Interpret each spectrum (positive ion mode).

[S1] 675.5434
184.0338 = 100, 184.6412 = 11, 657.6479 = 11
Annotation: Best ion formula, uncertain: C37H76N2O6P+. This ion alone may not settle the call. Much of the strong signal is not assigned to this ion. tR 16.4 min.

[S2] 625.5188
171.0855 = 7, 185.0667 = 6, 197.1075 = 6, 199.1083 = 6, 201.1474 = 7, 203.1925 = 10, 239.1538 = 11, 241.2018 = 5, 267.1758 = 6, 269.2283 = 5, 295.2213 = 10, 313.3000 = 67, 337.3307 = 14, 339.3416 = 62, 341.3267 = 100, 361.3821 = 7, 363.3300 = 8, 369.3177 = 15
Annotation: Composition C41H69O4+; not identified further. This scan alone may not settle the call. Much of the strong signal is not assigned to this ion. tR 16.5 min.

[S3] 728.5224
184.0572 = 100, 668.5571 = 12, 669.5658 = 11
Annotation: Best ion formula, uncertain: C40H75NO8P+. This scan alone may not settle the call. tR 16.6 min.

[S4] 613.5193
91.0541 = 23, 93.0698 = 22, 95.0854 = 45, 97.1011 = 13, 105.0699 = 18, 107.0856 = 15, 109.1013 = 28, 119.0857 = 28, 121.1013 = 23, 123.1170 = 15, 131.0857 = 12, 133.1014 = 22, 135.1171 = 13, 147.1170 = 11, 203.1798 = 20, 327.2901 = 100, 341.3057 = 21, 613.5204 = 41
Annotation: Best ion formula, uncertain: C40H69O4+. tR 16.7 min.
Peak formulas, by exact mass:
- 613.5204 = C40H69O4+ (precursor)
- 341.3057 = C21H41O3+
- 327.2901 = C20H39O3+
- 203.1798 = C15H23+
- 147.1170 = C11H15+
- 135.1171 = C10H15+
- 133.1014 = C10H13+
- 131.0857 = C10H11+
- 123.1170 = C9H15+
- 121.1013 = C9H13+
- 119.0857 = C9H11+
- 109.1013 = C8H13+
- 107.0856 = C8H11+
- 105.0699 = C8H9+
- 97.1011 = C7H13+
- 95.0854 = C7H11+
- 93.0698 = C7H9+
- 91.0541 = C7H7+

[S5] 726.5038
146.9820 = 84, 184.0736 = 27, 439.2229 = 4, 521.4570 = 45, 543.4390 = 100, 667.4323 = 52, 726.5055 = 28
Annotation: Likely formula C38H74NO8P ([M+Na]+, ion C38H74NNaO8P+). Likely class: Glycerophospholipids. (p = 0.87). tR 16.7 min.
Peak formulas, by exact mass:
- 726.5055 = C38H74NNaO8P+ (precursor)
- 667.4323 = C35H65NaO8P+ loss of C3H9N
- 521.4570 = C33H61O4+
- 439.2229 = C21H37NaO6P+
- 146.9820 = C2H5NaO4P+

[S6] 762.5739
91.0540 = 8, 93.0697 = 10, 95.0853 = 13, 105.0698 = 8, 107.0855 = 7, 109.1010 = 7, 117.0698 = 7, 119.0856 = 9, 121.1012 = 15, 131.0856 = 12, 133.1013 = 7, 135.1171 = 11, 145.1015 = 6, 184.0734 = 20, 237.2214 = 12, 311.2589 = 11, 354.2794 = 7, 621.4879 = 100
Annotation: By mass alone: 145.1015 C11H13+, 135.1171 C10H15+, 133.1013 C10H13+, 131.0856 C10H11+, 121.1012 C9H13+, 119.0856 C9H11+, 117.0698 C9H9+, 109.1010 C8H13+, 107.0855 C8H11+, 105.0698 C8H9+, 95.0853 C7H11+, 93.0697 C7H9+, 91.0540 C7H7+. Formula: undetermined. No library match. tR 17.2 min.

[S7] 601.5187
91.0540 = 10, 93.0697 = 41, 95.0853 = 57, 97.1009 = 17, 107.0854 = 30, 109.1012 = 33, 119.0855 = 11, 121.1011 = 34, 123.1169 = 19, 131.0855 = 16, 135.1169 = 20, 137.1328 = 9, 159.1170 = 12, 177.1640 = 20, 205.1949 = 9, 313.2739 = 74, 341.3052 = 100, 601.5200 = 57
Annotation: Best ion formula, uncertain: C39H69O4+. tR 17.3 min.
Peak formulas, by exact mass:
- 601.5200 = C39H69O4+ (precursor)
- 341.3052 = C21H41O3+
- 313.2739 = C19H37O3+
- 205.1949 = C15H25+
- 177.1640 = C13H21+
- 159.1170 = C12H15+
- 137.1328 = C10H17+
- 135.1169 = C10H15+
- 131.0855 = C10H11+
- 123.1169 = C9H15+
- 121.1011 = C9H13+
- 119.0855 = C9H11+
- 109.1012 = C8H13+
- 107.0854 = C8H11+
- 97.1009 = C7H13+
- 95.0853 = C7H11+
- 93.0697 = C7H9+
- 91.0540 = C7H7+

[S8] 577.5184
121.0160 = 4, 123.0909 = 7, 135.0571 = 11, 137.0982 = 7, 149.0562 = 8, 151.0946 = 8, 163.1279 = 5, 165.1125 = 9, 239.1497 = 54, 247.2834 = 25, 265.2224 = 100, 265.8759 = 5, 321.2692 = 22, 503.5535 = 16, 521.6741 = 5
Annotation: Best ion formula, uncertain: C37H69O4+. This scan alone may not settle the call. Much of the strong signal is not assigned to this ion. tR 17.4 min.

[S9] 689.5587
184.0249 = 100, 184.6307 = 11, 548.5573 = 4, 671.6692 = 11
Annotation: Best ion formula, uncertain: C38H78N2O6P+. tR 17.6 min.

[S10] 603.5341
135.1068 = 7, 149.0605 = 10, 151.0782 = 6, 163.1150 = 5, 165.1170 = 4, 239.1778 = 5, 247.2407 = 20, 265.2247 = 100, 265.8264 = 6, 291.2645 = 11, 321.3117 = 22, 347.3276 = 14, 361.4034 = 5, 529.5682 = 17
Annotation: Best ion formula, uncertain: C39H71O4+. Much of the strong signal is not assigned to this ion. tR 17.7 min.

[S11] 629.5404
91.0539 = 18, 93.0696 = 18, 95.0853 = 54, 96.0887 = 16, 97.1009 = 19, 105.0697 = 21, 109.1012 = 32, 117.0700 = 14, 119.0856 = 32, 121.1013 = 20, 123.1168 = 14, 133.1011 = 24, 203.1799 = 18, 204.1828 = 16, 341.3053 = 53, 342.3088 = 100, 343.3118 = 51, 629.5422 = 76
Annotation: Best ion formula, uncertain: C41H71O4+. Likely class: Glycerolipids. The selected precursor is its M+2 isotope peak. (p = 0.85). tR 17.7 min.

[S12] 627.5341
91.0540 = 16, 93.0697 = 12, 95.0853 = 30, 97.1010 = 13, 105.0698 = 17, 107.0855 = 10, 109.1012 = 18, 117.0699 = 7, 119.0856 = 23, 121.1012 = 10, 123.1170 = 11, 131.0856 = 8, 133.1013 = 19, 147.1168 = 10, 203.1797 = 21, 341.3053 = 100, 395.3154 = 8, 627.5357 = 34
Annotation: Best ion formula, uncertain: C41H71O4+. tR 17.7 min.
Peak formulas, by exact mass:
- 627.5357 = C41H71O4+ (precursor)
- 395.3154 = C24H43O4+
- 341.3053 = C21H41O3+
- 203.1797 = C15H23+
- 147.1168 = C11H15+
- 133.1013 = C10H13+
- 131.0856 = C10H11+
- 123.1170 = C9H15+
- 121.1012 = C9H13+
- 119.0856 = C9H11+
- 117.0699 = C9H9+
- 109.1012 = C8H13+
- 107.0855 = C8H11+
- 105.0698 = C8H9+
- 97.1010 = C7H13+
- 95.0853 = C7H11+
- 93.0697 = C7H9+
- 91.0540 = C7H7+

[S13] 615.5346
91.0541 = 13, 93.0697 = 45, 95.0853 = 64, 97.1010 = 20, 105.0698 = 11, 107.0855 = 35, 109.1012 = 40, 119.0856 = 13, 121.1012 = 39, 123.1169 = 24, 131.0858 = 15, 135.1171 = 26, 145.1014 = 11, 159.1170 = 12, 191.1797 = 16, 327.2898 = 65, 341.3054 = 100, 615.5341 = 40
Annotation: Best ion formula, uncertain: C40H71O4+. Likely class: Glycerolipids. (p = 0.87). tR 18.1 min.
Peak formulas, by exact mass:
- 615.5341 = C40H71O4+ (precursor)
- 341.3054 = C21H41O3+
- 327.2898 = C20H39O3+
- 191.1797 = C14H23+
- 159.1170 = C12H15+
- 145.1014 = C11H13+
- 135.1171 = C10H15+
- 131.0858 = C10H11+
- 123.1169 = C9H15+
- 121.1012 = C9H13+
- 119.0856 = C9H11+
- 109.1012 = C8H13+
- 107.0855 = C8H11+
- 105.0698 = C8H9+
- 97.1010 = C7H13+
- 95.0853 = C7H11+
- 93.0697 = C7H9+
- 91.0541 = C7H7+

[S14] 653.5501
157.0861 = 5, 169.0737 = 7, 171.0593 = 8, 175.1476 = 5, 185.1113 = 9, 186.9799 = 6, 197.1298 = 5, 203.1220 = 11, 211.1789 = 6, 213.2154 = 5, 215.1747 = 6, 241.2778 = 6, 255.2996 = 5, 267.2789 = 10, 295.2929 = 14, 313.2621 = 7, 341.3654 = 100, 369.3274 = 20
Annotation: Composition C43H73O4+; not identified further. This scan alone may not settle the call. Much of the strong signal is not assigned to this ion. tR 18.5 min.

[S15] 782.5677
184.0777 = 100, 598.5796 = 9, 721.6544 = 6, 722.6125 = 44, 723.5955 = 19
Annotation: Best ion formula, uncertain: C44H81NO8P+. This scan alone may not settle the call. Much of the strong signal is not assigned to this ion. tR 19.5 min.

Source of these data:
Organism or sample type: Homo sapiens
Instrument: LTQ Orbitrap Velos
Strain: Huh7 cell line
Method: positive ion mode lipidomics, LC-MS/MS
Material: cultured cells (lipid extract)
Time: 72 h
Dose: 30 uM
Study: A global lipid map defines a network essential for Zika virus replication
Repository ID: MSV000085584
